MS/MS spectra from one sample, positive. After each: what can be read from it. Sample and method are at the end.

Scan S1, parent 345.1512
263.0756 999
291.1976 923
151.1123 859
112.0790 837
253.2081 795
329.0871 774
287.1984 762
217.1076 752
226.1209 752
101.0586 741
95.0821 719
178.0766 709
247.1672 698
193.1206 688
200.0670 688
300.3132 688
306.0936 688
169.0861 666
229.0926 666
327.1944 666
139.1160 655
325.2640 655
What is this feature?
Best ion formula, uncertain: C16H25O8+. A better scan would help confirm this. Much of the strong signal is not assigned to this ion. Observed at 4.2 min.

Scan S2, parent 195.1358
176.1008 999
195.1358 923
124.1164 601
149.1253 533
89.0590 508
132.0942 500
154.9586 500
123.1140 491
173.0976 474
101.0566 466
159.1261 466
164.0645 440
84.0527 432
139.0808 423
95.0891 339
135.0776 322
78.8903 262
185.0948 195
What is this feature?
Best ion formula, uncertain: C12H19O2+. A better scan would help confirm this. Much of the strong signal is not assigned to this ion. Observed at 4.2 min.

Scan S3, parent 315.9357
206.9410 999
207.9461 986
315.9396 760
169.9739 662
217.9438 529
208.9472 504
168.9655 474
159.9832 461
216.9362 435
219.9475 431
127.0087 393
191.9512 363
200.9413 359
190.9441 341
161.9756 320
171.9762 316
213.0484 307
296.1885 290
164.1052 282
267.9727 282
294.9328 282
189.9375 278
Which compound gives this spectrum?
Reads as inorganic or metal-containing ion. A better scan would help confirm this. Confidence 0.59. Observed at 4.4 min.

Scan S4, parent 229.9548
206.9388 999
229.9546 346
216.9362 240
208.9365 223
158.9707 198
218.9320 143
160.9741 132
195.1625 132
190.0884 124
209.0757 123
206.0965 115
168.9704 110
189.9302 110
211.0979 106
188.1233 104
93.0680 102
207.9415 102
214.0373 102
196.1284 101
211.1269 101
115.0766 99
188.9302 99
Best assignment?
Reads as inorganic or metal-containing ion. A better scan would help confirm this. Confidence 0.78. Observed at 4.4 min.

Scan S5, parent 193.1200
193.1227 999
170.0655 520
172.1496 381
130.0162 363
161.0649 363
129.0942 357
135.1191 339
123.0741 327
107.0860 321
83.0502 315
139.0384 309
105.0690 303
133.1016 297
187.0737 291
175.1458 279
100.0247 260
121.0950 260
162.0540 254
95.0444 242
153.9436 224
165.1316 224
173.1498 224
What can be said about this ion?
Best ion formula, uncertain: C12H17O2+. Possibly formed in the source. Much of the strong signal is not assigned to this ion. Observed at 4.8 min.

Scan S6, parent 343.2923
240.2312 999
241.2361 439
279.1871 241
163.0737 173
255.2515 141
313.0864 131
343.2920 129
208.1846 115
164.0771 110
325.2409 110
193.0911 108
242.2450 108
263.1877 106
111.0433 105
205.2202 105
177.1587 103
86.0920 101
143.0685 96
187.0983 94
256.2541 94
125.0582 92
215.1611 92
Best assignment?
Main product ions: 242.2450 C15H32NO+, 240.2312 C15H30NO+, 177.1587 C8H21N2O2+, 163.0737 C10H11O2+, 143.0685 C7H11O3+, 111.0433 C6H7O2+. Best ion formula, uncertain: C19H39N2O3+. Observed at 4.9 min.

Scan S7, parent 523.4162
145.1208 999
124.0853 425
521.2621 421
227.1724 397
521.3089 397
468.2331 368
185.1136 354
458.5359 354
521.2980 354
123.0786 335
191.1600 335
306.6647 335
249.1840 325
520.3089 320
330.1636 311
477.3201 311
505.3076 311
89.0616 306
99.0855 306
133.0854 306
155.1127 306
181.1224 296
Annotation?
Best ion formula, uncertain: C28H59O8+. The call may need more than this one scan. Much of the strong signal is not assigned to this ion. Observed at 4.9 min.

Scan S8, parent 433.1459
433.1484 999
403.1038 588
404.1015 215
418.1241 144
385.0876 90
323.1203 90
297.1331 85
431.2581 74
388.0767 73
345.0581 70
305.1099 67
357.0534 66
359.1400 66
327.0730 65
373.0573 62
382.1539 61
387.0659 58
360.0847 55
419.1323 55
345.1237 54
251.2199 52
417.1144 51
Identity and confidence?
Main product ions: 403.1038 C20H19O9+, 385.0876 C20H17O8+, 345.0581 C17H13O8+, 297.1331 C15H21O6+. Best ion formula, uncertain: C22H25O9+. Confidence 0.86. Observed at 5.0 min.

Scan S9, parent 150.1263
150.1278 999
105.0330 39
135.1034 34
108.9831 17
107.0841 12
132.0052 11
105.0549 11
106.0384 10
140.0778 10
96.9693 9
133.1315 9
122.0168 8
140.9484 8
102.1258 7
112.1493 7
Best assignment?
Best ion formula, uncertain: C10H16N+. A better scan would help confirm this. Observed at 5.5 min.

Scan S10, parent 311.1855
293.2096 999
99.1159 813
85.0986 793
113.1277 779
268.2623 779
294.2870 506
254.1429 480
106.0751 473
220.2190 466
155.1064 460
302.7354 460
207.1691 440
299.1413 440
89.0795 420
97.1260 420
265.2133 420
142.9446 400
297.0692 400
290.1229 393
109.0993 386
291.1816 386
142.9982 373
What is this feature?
Best ion formula, uncertain: C17H27O5+. The call may need more than this one scan. Much of the strong signal is not assigned to this ion. Observed at 5.6 min.

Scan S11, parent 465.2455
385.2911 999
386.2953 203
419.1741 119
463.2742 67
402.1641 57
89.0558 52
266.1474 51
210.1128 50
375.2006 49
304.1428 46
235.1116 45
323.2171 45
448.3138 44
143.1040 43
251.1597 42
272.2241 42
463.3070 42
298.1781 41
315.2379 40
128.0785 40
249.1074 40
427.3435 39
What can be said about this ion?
Precursor loses SO3 to 385.2911. Tentatively CCCCCCCCCCCCOCCOCCOCCOCCOS(=O)(=O)O or a related isomer (C20H42O8S, [M+Na]+). A better scan would help confirm this. Confidence 0.57. Observed at 5.8 min.
Structure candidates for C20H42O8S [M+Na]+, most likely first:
  0.57 CCCCCCCCCCCCOCCOCCOCCOCCOS(=O)(=O)O
  0.43 not listed

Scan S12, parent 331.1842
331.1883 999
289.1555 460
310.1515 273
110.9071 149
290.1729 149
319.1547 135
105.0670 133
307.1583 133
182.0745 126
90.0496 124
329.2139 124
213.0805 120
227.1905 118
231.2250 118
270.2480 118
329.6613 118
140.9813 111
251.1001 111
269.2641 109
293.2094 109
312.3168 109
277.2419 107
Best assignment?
Best ion formula, uncertain: C18H28NaO4+. Another ion of the same compound would help confirm this. Much of the strong signal is not assigned to this ion. Observed at 5.9 min.

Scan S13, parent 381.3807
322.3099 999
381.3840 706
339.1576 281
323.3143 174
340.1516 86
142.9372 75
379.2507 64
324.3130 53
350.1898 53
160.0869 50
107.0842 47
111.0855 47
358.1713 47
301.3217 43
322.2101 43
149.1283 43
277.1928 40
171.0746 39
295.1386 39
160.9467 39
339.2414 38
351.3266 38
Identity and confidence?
Precursor loses C3H9N to 322.3099. Fragment formulas: 322.3099 C21H40NO+, 301.3217 C18H41N2O+, 107.0842 C8H11+. A weak lead: FA 20:1 amide of putrescine, C24H48N2O, [M+H]+. Confidence 0.58. Observed at 6.1 min.

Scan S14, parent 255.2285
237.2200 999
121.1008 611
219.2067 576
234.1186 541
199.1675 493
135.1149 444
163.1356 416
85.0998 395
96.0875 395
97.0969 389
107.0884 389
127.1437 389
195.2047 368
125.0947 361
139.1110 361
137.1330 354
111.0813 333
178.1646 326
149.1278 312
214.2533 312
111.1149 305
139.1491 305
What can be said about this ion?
Precursor loses H2O to 237.2200, 2 H2O to 219.2067, C4H8 to 199.1675. Best ion formula, uncertain: C16H31O2+. A better scan would help confirm this. Observed at 6.1 min.

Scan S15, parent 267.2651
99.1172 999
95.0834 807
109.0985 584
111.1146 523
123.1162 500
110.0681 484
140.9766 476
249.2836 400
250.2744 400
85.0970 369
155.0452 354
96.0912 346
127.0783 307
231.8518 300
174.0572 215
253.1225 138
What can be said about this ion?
Best ion formula, uncertain: C18H35O+. A better scan would help confirm this. Much of the strong signal is not assigned to this ion. Observed at 8.5 min.

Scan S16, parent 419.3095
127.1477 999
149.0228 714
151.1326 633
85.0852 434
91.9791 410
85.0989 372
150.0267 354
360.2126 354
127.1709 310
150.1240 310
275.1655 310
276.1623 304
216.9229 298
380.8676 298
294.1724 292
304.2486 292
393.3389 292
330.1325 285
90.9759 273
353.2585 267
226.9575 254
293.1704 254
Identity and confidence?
Best ion formula, uncertain: C26H43O4+. A better scan would help confirm this. Much of the strong signal is not assigned to this ion. Observed at 9.1 min.

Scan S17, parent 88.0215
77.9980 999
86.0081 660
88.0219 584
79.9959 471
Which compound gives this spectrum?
The ion is C3H6NS+. A better scan would help confirm this. Observed at 10.0 min.

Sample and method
Species: Homo sapiens
Acquired on: maXis
Extract: ethanol-water (1:1)
Time: 4 months after first collection (Time2)
Material: hand skin swab
Method: maXis Impact, ESI positive
Study: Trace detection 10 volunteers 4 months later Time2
